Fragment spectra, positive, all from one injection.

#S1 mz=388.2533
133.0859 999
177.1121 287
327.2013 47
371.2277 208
[M+NH4]+ of C16H34O9; best candidate, uncertain: Octaethylene glycol, OCCOCCOCCOCCOCCOCCOCCOCCO. Class: Organooxygen compounds. (p = 0.69). Retention 2.9 min.
Structure candidates for C16H34O9 [M+NH4]+, most likely first: 0.69 Octaethylene glycol, OCCOCCOCCOCCOCCOCCOCCOCCO | 0.31 something else
Annotated peaks: 371.2277 C16H35O9+ | 327.2013 C14H31O8+ | 177.1121 C8H17O4+ | 133.0859 C6H13O3+

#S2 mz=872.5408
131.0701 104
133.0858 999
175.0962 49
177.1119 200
Likely formula C38H78O20 ([M+NH4]+, ion C38H82NO20+). Class: Organooxygen compounds. (p = 0.89). Retention 3.0 min.
Structure candidates for C38H78O20 [M+NH4]+, most likely first: 0.47 OCCOCCOCCOCCOCCOCCOCCOCCOCCOCCOCCOCCOCCOCCOCCOCCOCCOCCOCCO | 0.53 something else
Annotated peaks: 177.1119 C8H17O4+ | 175.0962 C8H15O4+ | 133.0858 C6H13O3+ | 131.0701 C6H11O3+

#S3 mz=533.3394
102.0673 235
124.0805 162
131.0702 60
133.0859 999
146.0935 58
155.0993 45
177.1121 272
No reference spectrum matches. No confident formula. By mass alone: 133.0859 C6H13O3+, 131.0702 C6H11O3+. Commonly read as 133.0859 (polyethylene glycol unit), though other structures fit. Retention 3.0 min.

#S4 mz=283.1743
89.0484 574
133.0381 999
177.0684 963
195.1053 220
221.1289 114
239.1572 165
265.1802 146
Composition C12H27O7+; not identified further. This scan alone may not settle the call. Much of the strong signal is not assigned to this ion. Retention 3.1 min.

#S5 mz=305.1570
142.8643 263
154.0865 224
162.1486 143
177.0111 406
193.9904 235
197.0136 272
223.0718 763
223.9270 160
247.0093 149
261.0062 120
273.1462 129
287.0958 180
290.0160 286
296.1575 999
Ion formula probably C12H26NaO7+. This ion alone may not settle the call. Much of the strong signal is not assigned to this ion. Retention 3.3 min.

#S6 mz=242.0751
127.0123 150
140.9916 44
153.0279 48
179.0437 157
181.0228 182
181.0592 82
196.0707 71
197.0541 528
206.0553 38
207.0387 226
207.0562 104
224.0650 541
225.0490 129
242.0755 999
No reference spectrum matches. No confident formula. Losses from the precursor: NH3 to 225.0490, H2O to 224.0650, H2O + NH3 to 207.0387, CH3NO to 197.0541. Retention 3.9 min.

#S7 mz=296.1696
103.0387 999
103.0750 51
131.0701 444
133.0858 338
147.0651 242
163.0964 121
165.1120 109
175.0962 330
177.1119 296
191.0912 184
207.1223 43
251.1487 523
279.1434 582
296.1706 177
[M+NH4]+ of C12H22O7; best candidate, uncertain: 1,4,7,10,13,16-hexaoxacyclooctadecan-2-one, O=C1COCCOCCOCCOCCOCCO1. (p = 0.52). Retention 3.9 min.
Structure candidates for C12H22O7 [M+NH4]+, most likely first: 0.52 1,4,7,10,13,16-hexaoxacyclooctadecan-2-one, O=C1COCCOCCOCCOCCOCCO1 | 0.06 2-(1,4,7,10,13-pentaoxacyclopentadec-2-yl)acetic acid, O=C(O)CC1COCCOCCOCCOCCO1 | 0.42 something else
Annotated peaks: 296.1706 C12H26NO7+ precursor | 279.1434 C12H23O7+ | 251.1487 C11H23O6+ | 207.1223 C9H19O5+ | 191.0912 C8H15O5+ | 177.1119 C8H17O4+ | 175.0962 C8H15O4+ | 165.1120 C7H17O4+ | 163.0964 C7H15O4+ | 147.0651 C6H11O4+ | 133.0858 C6H13O3+ | 131.0701 C6H11O3+ | 103.0750 C5H11O2+ | 103.0387 C4H7O3+

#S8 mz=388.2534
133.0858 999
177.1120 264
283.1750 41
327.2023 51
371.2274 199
Likely Octaethylene glycol, OCCOCCOCCOCCOCCOCCOCCOCCO or a close isomer (C16H34O9, [M+NH4]+). Class: Organooxygen compounds. (p = 0.88). Retention 3.9 min.
Structure candidates for C16H34O9 [M+NH4]+, most likely first: 0.46 Octaethylene glycol, OCCOCCOCCOCCOCCOCCOCCOCCO | 0.54 something else
Annotated peaks: 371.2274 C16H35O9+ | 327.2023 C14H31O8+ | 283.1750 C12H27O7+ | 177.1120 C8H17O4+ | 133.0858 C6H13O3+

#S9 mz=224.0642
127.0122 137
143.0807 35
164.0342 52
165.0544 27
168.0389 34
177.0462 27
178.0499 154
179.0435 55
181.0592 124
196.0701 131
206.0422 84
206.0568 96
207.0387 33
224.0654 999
Ion formula probably C12H13ClNO+. What was isolated is the M+2 isotope of that ion. Retention 4.2 min.

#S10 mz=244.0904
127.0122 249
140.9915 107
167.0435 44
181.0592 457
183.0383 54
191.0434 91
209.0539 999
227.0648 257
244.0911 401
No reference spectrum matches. No confident formula. Losses from the precursor: NH3 to 227.0648, H2O + NH3 to 209.0539. Retention 4.3 min.

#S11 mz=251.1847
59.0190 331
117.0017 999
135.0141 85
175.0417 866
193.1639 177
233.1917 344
Ion formula probably C12H27O5+. This scan alone may not settle the call. Much of the strong signal is not assigned to this ion. Retention 4.3 min.

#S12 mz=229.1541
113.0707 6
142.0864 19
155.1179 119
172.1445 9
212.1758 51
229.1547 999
Likely formula C11H20N2O3 ([M+H]+, ion C11H21N2O3+). (p = 0.73). Retention 4.5 min.
Annotated peaks: 229.1547 C11H21N2O3+ precursor | 155.1179 C8H15N2O+ | 142.0864 C7H12NO2+ | 113.0707 C5H9N2O+

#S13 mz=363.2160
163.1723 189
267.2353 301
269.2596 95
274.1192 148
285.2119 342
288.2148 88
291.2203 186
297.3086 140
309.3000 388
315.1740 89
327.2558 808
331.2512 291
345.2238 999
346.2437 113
Composition C21H31O5+; not identified further. This scan alone may not settle the call. Much of the strong signal is not assigned to this ion. Retention 4.7 min.

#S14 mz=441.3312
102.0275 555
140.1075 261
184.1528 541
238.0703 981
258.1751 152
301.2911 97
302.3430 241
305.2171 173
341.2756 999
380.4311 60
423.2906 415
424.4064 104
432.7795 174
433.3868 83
Composition C24H45N2O5+; not identified further. This scan alone may not settle the call. Much of the strong signal is not assigned to this ion. Retention 4.7 min.

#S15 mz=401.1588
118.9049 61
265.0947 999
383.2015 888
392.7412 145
Ion formula probably C22H25O7+. This scan alone may not settle the call. Much of the strong signal is not assigned to this ion. Retention 4.7 min.

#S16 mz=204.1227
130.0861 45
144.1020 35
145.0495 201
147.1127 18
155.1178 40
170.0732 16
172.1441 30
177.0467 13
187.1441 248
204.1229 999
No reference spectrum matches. No confident formula. Losses from the precursor: C3H9N to 145.0495, C2H4O2 to 144.1020. By mass alone: 155.1178 C8H15N2O+, 147.1127 C6H15N2O2+, 144.1020 C7H14NO2+. Retention 4.8 min.

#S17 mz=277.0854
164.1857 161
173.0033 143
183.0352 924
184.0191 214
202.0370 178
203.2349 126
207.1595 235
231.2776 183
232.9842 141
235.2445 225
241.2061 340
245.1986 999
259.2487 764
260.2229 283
Composition C18H13O3+; not identified further. This scan alone may not settle the call. Much of the strong signal is not assigned to this ion. Retention 5.0 min.

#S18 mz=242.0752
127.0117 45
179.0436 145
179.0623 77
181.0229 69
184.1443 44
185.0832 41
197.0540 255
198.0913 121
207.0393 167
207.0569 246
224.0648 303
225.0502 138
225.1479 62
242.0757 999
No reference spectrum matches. No confident formula. Losses from the precursor: NH3 to 225.0502, H2O to 224.0648, H2O + NH3 to 207.0393, CH3NO to 197.0540. Retention 5.0 min.

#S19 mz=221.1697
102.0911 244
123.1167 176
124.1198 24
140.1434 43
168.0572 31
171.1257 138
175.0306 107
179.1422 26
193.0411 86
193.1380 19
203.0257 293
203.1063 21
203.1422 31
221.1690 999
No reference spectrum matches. No confident formula. Retention 5.1 min.

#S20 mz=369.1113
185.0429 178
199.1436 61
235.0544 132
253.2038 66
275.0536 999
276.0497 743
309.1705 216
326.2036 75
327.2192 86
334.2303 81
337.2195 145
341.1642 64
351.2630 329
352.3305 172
Composition C24H17O4+; not identified further. This scan alone may not settle the call. Much of the strong signal is not assigned to this ion. Retention 5.2 min.

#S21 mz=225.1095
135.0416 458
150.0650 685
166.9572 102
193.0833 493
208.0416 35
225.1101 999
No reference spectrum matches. No confident formula. Losses from the precursor: CH4O to 193.0833. Retention 5.2 min.

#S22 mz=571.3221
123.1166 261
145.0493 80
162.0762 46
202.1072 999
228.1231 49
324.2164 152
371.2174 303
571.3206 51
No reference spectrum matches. Ranked ion formulas (unconfirmed): C28H47N2O10+ (97% of fragment height). By mass alone: 123.1166 C9H15+. Retention 5.2 min.

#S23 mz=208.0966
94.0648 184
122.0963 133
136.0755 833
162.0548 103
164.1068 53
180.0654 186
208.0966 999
[M+H]+ of C11H13NO3; best candidate, uncertain: ethyl 4-acetamidobenzoate, CCOC(=O)c1ccc(NC(C)=O)cc1. Class: Benzene and substituted derivatives. (p = 0.70). Retention 5.3 min.
Structure candidates for C11H13NO3 [M+H]+, most likely first: 0.70 ethyl 4-acetamidobenzoate, CCOC(=O)c1ccc(NC(C)=O)cc1 | 0.30 something else
Annotated peaks: 208.0966 C11H14NO3+ precursor | 180.0654 C9H10NO3+ | 164.1068 C10H14NO+ | 162.0548 C9H8NO2+ | 136.0755 C8H10NO+ | 122.0963 C8H12N+ | 94.0648 C6H8N+

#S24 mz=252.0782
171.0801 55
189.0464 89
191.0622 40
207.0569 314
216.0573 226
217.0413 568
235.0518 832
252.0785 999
Ion formula probably C13H15ClNO2+. (p = 0.60). Retention 5.4 min.
Annotated peaks: 252.0785 C13H15ClNO2+ precursor | 235.0518 C13H12ClO2+ | 217.0413 C13H10ClO+ | 216.0573 C13H11ClN+ | 207.0569 C12H12ClO+ | 191.0622 C12H12Cl+ | 189.0464 C12H10Cl+ | 171.0801 C12H11O+

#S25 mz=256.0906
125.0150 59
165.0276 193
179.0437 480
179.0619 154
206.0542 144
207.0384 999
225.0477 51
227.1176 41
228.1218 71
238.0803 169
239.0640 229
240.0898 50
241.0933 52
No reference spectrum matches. No confident formula. Losses from the precursor: NH3 to 239.0640, H2O to 238.0803, C3H9NO2 to 165.0276. Retention 5.6 min.

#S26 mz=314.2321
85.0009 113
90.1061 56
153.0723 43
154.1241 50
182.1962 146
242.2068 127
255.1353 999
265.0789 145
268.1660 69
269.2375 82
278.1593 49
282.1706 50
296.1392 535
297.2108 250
Composition C17H32NO4+; not identified further. This scan alone may not settle the call. Much of the strong signal is not assigned to this ion. Retention 5.7 min.

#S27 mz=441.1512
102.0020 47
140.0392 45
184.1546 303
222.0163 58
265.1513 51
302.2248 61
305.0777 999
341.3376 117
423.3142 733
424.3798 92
Composition C22H26NaO8+; not identified further. This scan alone may not settle the call. Retention 5.8 min.

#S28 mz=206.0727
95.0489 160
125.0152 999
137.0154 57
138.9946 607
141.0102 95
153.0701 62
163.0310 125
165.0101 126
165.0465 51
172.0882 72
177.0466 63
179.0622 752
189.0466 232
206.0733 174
[M+H-H2O]+ of C12H14ClNO, probably Norketamine, NC1(c2ccccc2Cl)CCCCC1=O. Class: Benzene and substituted derivatives. (p = 0.84). Retention 5.8 min.
Structure candidates for C12H14ClNO [M+H-H2O]+, most likely first: 0.84 Norketamine, NC1(c2ccccc2Cl)CCCCC1=O | 0.16 something else
Annotated peaks: 206.0733 C12H13ClN+ precursor | 189.0466 C12H10Cl+ | 179.0622 C11H12Cl+ | 177.0466 C11H10Cl+ | 165.0465 C10H10Cl+ | 163.0310 C10H8Cl+ | 137.0154 C8H6Cl+ | 125.0152 C7H6Cl+ chlorobenzyl

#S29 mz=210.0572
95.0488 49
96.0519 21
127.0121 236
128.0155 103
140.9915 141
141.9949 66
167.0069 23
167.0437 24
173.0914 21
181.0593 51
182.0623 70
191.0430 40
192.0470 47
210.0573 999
Probably not a sample metabolite as such: iron adduct ion, FeC9H16NO+. (p = 0.92). Retention 6.0 min.

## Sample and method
Species: Papio anubis
Acquired on: LTQ Orbitrap Velos (Thermo Scientific)
Study design: Study of how moderate maternal nutrient restriction causing intrauterine growth restriction affects fetal baboon cardiac tissue. Lipidomics of fetal heart tissue was done, with fetuses from control-fed or 70% diet-restricted mothers.
Sample metadata: material: fetal cardiac tissue
Study: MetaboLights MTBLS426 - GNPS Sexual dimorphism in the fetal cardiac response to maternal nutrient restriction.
